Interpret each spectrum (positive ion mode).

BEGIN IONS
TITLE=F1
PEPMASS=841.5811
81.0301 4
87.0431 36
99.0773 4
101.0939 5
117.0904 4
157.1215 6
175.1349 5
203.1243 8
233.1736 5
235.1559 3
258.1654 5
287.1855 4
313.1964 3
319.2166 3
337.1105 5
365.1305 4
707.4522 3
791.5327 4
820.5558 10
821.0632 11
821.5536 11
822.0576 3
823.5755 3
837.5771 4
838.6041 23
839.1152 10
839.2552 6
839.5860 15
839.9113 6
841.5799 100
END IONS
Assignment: By mass alone: 157.1215 C9H17O2+, 117.0904 C6H13O2+, 87.0431 C4H7O2+. Eluted at 554 s.

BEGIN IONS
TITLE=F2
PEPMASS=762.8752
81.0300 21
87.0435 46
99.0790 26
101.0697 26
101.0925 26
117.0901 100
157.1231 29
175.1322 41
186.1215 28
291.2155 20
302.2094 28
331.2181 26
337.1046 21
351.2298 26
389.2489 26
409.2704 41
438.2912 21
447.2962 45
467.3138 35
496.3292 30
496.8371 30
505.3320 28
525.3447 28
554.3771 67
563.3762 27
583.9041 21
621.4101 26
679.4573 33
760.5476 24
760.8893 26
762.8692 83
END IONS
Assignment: By mass alone: 117.0901 C6H13O2+, 101.0697 C4H9N2O+, 87.0435 C4H7O2+. Eluted at 555 s.

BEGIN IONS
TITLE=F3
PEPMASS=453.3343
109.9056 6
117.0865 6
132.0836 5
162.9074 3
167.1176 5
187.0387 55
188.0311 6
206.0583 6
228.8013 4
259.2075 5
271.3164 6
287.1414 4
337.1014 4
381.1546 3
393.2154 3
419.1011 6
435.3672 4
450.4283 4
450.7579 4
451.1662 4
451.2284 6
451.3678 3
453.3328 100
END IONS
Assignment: Ion formula probably C30H45O3+. This scan alone may not settle the call. Eluted at 554 s.
Fragment ions: 453.3328 C30H45O3+ (precursor) | 187.0387 C11H7O3+

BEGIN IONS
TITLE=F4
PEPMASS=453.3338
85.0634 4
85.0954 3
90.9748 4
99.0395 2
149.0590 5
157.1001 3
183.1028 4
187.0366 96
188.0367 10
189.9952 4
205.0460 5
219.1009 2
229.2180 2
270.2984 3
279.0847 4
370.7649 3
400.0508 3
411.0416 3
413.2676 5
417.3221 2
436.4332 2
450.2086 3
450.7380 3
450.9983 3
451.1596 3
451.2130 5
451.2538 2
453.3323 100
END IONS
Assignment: Ion formula probably C30H45O3+. This scan alone may not settle the call. Eluted at 553 s.

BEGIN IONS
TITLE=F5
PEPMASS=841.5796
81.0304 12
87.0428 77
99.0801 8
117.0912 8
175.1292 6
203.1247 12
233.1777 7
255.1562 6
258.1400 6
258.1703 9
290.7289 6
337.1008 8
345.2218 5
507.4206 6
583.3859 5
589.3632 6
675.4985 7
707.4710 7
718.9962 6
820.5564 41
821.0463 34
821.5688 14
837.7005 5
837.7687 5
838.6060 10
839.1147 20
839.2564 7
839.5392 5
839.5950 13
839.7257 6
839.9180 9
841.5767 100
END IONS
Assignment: Losses from the precursor: HF to 821.5688. By mass alone: 99.0801 C6H11O+. Eluted at 552 s.

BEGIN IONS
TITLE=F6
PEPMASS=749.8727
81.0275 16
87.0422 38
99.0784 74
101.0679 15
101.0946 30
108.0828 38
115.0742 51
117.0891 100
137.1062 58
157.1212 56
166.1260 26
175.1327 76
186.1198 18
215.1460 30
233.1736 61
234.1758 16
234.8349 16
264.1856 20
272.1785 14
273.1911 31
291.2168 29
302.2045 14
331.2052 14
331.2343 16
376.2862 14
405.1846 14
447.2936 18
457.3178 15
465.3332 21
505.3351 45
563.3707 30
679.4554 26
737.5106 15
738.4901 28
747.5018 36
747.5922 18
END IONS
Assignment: By mass alone: 157.1212 C9H17O2+, 137.1062 C8H13N2+. Eluted at 555 s.

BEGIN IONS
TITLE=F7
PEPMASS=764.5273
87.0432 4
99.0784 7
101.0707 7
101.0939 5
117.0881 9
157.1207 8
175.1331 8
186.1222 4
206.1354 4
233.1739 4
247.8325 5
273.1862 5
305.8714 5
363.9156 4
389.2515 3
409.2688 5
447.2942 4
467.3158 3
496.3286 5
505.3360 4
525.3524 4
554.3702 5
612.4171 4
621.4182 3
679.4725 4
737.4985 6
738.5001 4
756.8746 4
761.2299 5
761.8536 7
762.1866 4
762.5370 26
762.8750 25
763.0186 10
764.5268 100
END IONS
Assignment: By mass alone: 101.0707 C4H9N2O+, 87.0432 C4H7O2+. Eluted at 555 s.

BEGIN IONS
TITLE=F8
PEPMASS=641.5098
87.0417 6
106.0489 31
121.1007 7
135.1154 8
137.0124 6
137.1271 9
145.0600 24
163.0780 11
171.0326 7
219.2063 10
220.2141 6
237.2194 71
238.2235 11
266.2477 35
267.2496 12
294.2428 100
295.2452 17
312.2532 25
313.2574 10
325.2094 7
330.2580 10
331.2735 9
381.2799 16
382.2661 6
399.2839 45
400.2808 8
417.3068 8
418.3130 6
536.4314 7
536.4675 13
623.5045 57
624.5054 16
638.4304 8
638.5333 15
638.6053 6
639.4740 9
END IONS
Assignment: Ion formula probably C36H69N2O7+. This scan alone may not settle the call. Eluted at 552 s.

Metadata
Species: Homo sapiens
Acquired on: maXis
Material: feces
Title: Danone fermentation study
Tags: fecal, fermentation, fermented foods
